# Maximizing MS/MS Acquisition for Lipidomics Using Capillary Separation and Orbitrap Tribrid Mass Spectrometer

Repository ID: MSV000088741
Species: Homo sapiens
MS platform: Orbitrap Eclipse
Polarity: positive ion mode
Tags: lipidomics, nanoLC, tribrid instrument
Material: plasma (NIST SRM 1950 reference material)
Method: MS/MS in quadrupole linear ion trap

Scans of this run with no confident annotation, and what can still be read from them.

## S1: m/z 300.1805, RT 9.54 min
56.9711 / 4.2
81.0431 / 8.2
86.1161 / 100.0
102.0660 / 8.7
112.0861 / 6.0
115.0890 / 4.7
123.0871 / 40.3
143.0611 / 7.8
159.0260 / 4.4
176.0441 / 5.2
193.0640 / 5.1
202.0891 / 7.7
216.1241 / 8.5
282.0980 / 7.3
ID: Ion formula probably C15H26NO5+. This scan alone may not settle the call. Some main peaks are unassigned, so the spectrum may be mixed.

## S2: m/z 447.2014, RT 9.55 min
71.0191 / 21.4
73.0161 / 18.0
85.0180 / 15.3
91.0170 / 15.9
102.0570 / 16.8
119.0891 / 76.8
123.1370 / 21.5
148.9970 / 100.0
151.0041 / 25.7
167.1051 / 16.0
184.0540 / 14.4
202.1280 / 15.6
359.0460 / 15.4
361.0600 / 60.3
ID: Ion formula C24H31O8+; adduct and structure open. This scan alone may not settle the call. Some main peaks are unassigned, so the spectrum may be mixed.

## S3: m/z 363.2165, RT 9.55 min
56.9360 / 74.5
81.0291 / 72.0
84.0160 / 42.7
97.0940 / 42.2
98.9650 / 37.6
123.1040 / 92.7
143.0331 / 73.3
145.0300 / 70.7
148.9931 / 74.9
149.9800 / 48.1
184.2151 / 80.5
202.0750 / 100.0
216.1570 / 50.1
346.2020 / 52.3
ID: Ion formula probably C21H31O5+. Some main peaks are unassigned, so the spectrum may be mixed.

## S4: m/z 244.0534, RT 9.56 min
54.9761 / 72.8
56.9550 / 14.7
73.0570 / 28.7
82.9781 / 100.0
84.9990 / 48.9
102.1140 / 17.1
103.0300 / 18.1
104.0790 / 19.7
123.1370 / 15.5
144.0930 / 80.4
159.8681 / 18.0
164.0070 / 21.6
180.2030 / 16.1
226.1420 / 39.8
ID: Formula: undetermined. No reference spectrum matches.

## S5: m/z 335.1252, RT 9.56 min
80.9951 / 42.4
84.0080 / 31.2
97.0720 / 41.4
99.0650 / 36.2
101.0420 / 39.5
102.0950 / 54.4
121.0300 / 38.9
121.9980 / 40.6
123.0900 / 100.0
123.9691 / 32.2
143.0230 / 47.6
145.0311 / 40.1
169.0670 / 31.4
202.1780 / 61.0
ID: Formula: undetermined. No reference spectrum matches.

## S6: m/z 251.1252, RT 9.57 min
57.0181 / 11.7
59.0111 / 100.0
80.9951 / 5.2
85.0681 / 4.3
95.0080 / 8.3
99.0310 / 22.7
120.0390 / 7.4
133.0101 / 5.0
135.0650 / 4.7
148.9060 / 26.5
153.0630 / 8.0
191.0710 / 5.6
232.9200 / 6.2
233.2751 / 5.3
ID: Ion formula probably C12H20NaO4+. This ion alone may not settle the call.

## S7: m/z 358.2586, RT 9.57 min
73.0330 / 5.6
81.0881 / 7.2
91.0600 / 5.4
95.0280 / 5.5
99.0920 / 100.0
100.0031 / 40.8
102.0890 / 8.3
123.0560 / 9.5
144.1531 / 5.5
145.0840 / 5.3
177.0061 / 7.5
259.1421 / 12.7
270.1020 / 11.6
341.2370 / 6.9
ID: Ion formula probably C19H36NO5+. This scan alone may not settle the call. Some main peaks are unassigned, so the spectrum may be mixed.

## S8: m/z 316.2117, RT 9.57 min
56.9831 / 2.8
61.9841 / 2.5
84.0390 / 3.7
85.0321 / 7.9
102.1011 / 41.3
115.0500 / 3.7
123.1561 / 16.7
128.0650 / 2.7
144.0470 / 2.2
159.0070 / 14.2
176.0730 / 27.2
184.2160 / 5.2
216.1960 / 100.0 C12H26NO2+
260.1241 / 2.5
ID: C16H30NO5+; most likely C16H29NO5 as [M+H]+. No structure assigned. Likely class: Fatty Acyls. Confidence 0.71.

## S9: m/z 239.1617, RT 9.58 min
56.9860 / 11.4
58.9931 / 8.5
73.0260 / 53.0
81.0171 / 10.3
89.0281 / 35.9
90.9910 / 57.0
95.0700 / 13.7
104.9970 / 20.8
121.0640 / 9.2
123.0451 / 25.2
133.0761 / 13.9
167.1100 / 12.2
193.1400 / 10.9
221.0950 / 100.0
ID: Formula: undetermined. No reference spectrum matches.

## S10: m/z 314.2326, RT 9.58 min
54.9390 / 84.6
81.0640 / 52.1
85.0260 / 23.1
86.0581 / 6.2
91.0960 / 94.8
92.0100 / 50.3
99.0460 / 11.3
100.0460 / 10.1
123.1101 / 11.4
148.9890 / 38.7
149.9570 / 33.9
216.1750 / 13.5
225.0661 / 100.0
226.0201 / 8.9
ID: Ion formula probably C17H32NO4+. Some main peaks are unassigned, so the spectrum may be mixed.

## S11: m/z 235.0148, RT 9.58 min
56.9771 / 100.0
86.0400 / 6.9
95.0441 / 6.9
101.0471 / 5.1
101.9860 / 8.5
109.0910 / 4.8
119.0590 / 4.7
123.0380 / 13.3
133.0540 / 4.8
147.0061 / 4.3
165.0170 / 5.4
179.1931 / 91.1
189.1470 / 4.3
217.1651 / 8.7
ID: Ion formula probably C8H8N2NaO3S+.

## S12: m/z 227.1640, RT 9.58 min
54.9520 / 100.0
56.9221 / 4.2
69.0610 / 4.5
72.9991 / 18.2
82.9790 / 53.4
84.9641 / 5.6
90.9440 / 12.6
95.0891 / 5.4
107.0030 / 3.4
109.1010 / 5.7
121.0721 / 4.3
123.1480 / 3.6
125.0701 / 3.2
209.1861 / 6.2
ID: Ion formula probably C13H23O3+. This spectrum alone may not be enough to confirm it. Some main peaks are unassigned, so the spectrum may be mixed.

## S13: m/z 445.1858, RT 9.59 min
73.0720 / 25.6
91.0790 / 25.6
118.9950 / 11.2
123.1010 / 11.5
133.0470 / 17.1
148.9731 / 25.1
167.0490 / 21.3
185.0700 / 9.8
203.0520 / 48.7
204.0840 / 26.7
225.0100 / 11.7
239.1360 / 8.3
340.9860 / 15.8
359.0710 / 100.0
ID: Reads as siloxane background ion. This scan alone may not settle the call. Confidence 0.93.

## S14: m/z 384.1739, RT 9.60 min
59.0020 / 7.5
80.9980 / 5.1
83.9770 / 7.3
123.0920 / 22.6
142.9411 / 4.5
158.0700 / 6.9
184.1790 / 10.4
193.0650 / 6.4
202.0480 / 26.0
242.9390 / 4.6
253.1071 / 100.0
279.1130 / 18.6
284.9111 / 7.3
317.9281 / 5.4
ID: Ion formula C21H26N3O2S+; adduct and structure open. This scan alone may not settle the call.

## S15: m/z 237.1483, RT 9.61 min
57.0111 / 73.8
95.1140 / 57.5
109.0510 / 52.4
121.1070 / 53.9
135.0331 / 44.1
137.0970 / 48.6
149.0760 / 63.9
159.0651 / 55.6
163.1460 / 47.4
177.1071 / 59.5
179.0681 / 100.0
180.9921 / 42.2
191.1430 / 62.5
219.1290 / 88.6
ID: Losses from the precursor: CH2O2 to 191.1430. Formula: undetermined. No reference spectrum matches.

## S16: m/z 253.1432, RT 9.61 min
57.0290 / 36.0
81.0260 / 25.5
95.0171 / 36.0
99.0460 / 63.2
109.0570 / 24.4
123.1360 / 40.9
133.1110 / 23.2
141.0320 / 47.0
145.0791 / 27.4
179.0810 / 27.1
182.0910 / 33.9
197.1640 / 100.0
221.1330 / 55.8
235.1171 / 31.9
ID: Formula: undetermined. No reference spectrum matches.

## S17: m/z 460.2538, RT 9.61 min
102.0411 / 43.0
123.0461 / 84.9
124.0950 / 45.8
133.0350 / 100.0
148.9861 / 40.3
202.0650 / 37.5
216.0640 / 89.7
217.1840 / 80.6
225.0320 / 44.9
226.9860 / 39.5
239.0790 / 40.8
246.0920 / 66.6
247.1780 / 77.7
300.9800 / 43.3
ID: Ion formula probably C22H38NO9+. This scan alone may not settle the call.

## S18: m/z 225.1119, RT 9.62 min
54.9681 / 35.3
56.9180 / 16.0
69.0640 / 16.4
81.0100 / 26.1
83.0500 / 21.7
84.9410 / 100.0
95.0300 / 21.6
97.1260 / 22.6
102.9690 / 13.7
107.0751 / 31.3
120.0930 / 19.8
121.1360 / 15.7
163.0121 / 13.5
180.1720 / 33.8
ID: Ion formula C12H17O4+; adduct and structure open. This scan alone may not settle the call. Some main peaks are unassigned, so the spectrum may be mixed.

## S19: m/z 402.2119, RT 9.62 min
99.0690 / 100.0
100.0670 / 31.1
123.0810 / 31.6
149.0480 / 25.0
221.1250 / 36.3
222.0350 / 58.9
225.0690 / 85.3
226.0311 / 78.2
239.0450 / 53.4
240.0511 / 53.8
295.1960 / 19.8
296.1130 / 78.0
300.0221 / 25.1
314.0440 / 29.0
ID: Reads as siloxane background ion. This scan alone may not settle the call. Confidence 0.93.

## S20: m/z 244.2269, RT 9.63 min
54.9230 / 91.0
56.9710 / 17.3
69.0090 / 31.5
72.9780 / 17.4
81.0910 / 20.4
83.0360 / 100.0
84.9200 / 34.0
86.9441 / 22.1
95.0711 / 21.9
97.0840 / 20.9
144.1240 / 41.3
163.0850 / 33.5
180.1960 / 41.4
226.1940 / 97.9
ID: Ion formula probably C14H30NO2+.

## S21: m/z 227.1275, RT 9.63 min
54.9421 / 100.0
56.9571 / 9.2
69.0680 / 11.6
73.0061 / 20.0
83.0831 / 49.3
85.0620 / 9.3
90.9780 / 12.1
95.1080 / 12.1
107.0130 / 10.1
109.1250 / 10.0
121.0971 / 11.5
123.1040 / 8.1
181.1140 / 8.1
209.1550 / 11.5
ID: Ion formula C12H19O4+; adduct and structure open. This scan alone may not settle the call. Some main peaks are unassigned, so the spectrum may be mixed.

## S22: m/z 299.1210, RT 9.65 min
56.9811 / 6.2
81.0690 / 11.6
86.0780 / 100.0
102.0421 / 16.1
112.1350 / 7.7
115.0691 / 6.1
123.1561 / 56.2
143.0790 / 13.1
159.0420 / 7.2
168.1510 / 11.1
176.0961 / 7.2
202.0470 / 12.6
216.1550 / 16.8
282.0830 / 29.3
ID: Ion formula C17H19N2OS+; adduct and structure open. This scan alone may not settle the call. Some main peaks are unassigned, so the spectrum may be mixed.

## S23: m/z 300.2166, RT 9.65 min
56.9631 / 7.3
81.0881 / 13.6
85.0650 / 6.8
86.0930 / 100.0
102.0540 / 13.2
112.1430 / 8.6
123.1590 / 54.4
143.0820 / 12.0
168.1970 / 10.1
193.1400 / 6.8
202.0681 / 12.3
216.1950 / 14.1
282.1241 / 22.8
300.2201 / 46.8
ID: Ion formula probably C16H30NO4+. This scan alone may not settle the call. Some main peaks are unassigned, so the spectrum may be mixed.

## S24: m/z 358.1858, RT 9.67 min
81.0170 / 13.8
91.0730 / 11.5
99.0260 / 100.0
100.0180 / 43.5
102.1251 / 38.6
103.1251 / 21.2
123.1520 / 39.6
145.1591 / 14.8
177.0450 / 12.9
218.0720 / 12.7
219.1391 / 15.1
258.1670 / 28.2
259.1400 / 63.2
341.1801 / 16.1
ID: Ion formula C17H28NO7+; adduct and structure open. This scan alone may not settle the call. Some main peaks are unassigned, so the spectrum may be mixed.

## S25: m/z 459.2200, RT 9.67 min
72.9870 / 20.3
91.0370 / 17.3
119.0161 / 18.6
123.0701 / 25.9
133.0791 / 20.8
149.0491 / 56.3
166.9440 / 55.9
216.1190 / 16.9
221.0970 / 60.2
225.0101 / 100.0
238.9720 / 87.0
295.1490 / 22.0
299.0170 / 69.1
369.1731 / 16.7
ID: Formula: undetermined. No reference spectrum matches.

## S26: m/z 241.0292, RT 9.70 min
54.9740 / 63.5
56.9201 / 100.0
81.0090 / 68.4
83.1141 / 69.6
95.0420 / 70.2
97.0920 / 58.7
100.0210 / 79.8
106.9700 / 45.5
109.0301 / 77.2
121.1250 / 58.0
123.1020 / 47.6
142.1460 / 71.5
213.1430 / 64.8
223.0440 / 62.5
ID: Formula: undetermined. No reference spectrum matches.

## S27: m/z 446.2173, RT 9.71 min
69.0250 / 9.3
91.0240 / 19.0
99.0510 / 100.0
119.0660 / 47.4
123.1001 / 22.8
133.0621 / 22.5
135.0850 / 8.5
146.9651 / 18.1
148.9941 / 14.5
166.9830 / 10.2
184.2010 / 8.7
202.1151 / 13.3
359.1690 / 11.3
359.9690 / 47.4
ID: Ion formula probably C24H32NO7+. This scan alone may not settle the call. Some main peaks are unassigned, so the spectrum may be mixed.

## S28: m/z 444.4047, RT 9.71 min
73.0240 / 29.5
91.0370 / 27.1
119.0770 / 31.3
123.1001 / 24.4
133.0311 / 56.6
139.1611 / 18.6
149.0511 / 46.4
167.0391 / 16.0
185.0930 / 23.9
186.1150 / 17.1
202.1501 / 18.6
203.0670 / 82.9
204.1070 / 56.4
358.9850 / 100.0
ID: Ion formula C26H54NO4+; adduct and structure open. This scan alone may not settle the call. Some main peaks are unassigned, so the spectrum may be mixed.

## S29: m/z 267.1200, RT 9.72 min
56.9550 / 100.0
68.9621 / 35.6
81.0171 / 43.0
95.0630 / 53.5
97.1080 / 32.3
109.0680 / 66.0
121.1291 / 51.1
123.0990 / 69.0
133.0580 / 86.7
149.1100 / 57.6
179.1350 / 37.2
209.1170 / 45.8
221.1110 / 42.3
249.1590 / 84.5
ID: Formula: undetermined. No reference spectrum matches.
